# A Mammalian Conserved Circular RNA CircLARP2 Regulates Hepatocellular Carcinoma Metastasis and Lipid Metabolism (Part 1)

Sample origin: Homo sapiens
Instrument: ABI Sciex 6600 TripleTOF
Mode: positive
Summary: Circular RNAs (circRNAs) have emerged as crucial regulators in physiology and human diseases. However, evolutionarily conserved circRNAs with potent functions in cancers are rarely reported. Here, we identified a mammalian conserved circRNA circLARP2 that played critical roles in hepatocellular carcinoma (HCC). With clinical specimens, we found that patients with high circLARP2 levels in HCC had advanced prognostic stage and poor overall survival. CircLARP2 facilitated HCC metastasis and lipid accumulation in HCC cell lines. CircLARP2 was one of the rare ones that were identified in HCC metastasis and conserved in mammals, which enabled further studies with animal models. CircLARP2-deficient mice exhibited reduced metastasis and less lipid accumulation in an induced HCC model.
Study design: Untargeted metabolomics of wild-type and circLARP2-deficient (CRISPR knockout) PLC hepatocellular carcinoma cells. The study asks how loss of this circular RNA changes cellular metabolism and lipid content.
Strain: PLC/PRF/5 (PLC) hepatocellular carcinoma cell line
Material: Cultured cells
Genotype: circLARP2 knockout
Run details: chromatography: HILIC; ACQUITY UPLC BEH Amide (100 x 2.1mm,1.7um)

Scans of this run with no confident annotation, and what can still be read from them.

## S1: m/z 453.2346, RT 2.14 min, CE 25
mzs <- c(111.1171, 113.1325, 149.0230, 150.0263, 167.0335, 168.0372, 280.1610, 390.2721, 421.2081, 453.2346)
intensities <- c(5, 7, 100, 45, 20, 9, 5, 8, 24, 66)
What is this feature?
By mass alone: 149.0230 C8H5O3+, 113.1325 C8H17+. No confident formula. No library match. The spectrum may be mixed.

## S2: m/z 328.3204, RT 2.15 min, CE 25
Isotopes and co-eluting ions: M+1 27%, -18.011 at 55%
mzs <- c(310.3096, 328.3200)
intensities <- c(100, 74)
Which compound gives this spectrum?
The ion is C20H42NO2+.

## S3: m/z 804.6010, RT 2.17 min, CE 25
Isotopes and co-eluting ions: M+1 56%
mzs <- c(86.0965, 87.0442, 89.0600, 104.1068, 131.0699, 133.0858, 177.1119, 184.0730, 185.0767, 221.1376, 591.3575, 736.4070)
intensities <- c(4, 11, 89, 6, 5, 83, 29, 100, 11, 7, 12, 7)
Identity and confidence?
By mass alone: 133.0858 C6H13O3+, 131.0699 C6H11O3+, 104.1068 C5H14NO+, 89.0600 C4H9O2+, 87.0442 C4H7O2+. No confident formula. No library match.

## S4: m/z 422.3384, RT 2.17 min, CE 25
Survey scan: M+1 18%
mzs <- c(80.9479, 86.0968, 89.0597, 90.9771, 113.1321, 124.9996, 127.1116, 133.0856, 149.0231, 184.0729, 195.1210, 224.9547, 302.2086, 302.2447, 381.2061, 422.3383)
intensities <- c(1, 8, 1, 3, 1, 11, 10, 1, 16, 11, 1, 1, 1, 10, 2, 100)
label <- c(NA, "C5H12N+", NA, NA, "C8H17+", "C2H6O4P+", "C8H15O+", NA, NA, "C5H15NO4P+", NA, NA, NA, NA, NA, "C22H49NO4P+ (precursor)")
Annotation?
Best ion formula, uncertain: C22H49NO4P+.

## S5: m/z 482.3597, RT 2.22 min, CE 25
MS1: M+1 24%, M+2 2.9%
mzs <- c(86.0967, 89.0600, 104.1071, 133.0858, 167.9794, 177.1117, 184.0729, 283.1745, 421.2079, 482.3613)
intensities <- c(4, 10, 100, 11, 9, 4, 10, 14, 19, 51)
label <- c("C5H12N+", NA, "C5H14NO+", NA, NA, NA, "C5H15NO4P+", NA, NA, "C24H53NO6P+ (precursor)")
Which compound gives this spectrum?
Tentatively the lipid LPC O-16:0 (C24H52NO6P, [M+H]+).

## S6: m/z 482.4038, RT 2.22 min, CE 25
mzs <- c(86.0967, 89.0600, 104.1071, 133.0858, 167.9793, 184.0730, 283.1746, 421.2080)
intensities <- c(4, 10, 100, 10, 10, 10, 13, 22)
label <- c(NA, NA, NA, NA, NA, NA, "C12H27O7+", NA)
Annotation?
Best ion formula, uncertain: C25H56NO7+. The spectrum may be mixed.

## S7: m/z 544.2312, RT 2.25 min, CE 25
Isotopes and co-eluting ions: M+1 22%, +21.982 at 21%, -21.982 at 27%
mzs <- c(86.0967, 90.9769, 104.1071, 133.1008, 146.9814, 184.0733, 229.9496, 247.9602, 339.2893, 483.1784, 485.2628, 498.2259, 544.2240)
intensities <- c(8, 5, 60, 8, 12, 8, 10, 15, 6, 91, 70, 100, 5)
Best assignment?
By mass alone: 133.1008 C10H13+, 104.1071 C5H14NO+, 86.0967 C5H12N+. No confident formula. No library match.

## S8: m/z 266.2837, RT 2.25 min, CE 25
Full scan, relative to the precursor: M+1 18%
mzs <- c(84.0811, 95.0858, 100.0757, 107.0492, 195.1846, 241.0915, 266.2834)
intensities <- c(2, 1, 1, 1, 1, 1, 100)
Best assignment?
The ion is C18H36N+. Possibly formed in the source.

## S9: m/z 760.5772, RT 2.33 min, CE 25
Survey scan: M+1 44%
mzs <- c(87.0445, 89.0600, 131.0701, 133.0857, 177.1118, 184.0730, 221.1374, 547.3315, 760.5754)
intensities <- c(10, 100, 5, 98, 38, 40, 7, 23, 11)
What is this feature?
By mass alone: 133.0857 C6H13O3+, 131.0701 C6H11O3+, 89.0600 C4H9O2+, 87.0445 C4H7O2+. No confident formula. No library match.

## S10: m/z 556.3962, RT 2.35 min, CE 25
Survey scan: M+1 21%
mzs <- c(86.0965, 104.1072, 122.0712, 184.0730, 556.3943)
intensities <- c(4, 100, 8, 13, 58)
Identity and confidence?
By mass alone: 122.0712 C6H8N3+, 104.1072 C5H14NO+. No confident formula. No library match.

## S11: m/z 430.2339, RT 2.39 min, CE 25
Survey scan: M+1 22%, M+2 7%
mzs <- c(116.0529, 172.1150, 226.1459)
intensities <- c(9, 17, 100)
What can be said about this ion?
Ranked ion formulas (unconfirmed): C24H36N3S2+ (64% of fragment height). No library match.

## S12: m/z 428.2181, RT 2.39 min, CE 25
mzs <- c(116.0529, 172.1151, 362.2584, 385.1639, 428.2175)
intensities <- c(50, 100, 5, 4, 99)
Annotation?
Ranked ion formulas (unconfirmed): C24H34N3S2+ (89% of fragment height). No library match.

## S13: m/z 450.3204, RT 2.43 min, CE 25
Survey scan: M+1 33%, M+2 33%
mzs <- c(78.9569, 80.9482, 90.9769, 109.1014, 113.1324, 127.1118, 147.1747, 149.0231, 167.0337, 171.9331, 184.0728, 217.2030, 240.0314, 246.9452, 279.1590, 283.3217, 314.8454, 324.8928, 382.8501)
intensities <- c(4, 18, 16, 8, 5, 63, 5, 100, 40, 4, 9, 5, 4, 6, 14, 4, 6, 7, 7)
label <- c(NA, NA, NA, "C8H13+", "C8H17+", "C8H15O+", NA, "C8H5O3+", "C8H7O4+", NA, NA, NA, NA, NA, "C16H23O4+", NA, NA, NA, NA)
What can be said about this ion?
Ion C26H44NO5+, likely [M+NH4]+ of C26H40O5; structure open. A better scan would help confirm this.

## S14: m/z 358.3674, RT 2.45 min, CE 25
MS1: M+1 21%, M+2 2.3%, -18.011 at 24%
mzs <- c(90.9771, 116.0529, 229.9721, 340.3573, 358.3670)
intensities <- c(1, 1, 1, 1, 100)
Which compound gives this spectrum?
Best ion formula, uncertain: C22H48NO2+. A better scan would help confirm this.

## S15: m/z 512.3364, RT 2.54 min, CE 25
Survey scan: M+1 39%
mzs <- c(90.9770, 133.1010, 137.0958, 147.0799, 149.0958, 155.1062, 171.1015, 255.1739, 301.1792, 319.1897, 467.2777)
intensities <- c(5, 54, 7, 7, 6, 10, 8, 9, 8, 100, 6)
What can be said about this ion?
Ranked ion formulas (unconfirmed): C31H46NO5+ (73% of fragment height). Assuming C31H46NO5+: fragments: 319.1897 C19H27O4+, 301.1792 C19H25O3+, 255.1739 C18H23O+, 171.1015 C9H15O3+, 155.1062 C9H15O2+, 149.0958 C10H13O+, 147.0799 C10H11O+, 137.0958 C9H13O+, 133.1010 C10H13+. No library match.

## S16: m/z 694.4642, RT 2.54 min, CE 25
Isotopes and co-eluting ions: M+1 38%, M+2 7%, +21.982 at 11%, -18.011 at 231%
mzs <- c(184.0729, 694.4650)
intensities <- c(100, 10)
label <- c("C5H15NO4P+", "C35H69NO10P+ (precursor)")
Best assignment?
Probably PC 27:1;O2, C35H68NO10P, as [M+H]+.

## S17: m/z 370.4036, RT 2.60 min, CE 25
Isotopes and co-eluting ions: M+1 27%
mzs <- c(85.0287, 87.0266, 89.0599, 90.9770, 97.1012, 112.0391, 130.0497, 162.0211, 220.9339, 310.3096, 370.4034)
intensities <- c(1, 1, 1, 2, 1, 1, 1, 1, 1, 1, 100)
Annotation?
By mass alone: 130.0497 C5H8NO3+, 112.0391 C5H6NO2+, 97.1012 C7H13+, 89.0599 C4H9O2+, 85.0287 C4H5O2+. No confident formula. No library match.

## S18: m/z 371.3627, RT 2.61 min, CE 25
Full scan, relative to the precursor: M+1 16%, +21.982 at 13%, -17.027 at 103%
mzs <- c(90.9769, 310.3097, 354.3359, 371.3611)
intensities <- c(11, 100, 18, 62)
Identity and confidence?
Ranked ion formulas (unconfirmed): C22H47N2O2+ (59% of fragment height). The first would be C22H46N2O2 as [M+H]+. Assuming C22H47N2O2+: main product ions: 354.3359 C22H44NO2+, 310.3097 C20H40NO+. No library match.

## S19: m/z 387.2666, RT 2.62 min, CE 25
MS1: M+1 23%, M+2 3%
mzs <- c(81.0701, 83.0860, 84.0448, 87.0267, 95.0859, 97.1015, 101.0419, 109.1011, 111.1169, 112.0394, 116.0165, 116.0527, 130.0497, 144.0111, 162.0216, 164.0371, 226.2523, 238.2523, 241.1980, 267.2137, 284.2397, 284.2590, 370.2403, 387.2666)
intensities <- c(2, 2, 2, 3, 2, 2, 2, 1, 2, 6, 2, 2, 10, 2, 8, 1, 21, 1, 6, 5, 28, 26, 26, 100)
label <- c("C6H9+", "C6H11+", "C4H6NO+", "C4H7S+", "C7H11+", "C7H13+", "C5H9S+", "C8H13+", "C8H15+", "C5H6NO2+", "C4H6NOS+", "C5H10NS+", "C5H8NO3+", "C5H6NO2S+", "C5H8NO3S+", NA, "C15H32N+", "C16H32N+", "C15H29S+", "C17H31S+", NA, "C17H34NO2+", "C20H36NO3S+ (loss of NH3)", "C20H39N2O3S+ (precursor)")
What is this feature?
Ion C20H39N2O3S+, likely [M+H]+ of C20H38N2O3S; structure open. Class: Carboxylic acids and derivatives.
Chance of each structure for C20H38N2O3S [M+H]+: CCCCCCCCCCCCCCC1NC(C(=O)NCC(=O)O)CS1 (in silico) 0.19 | none of these 0.81
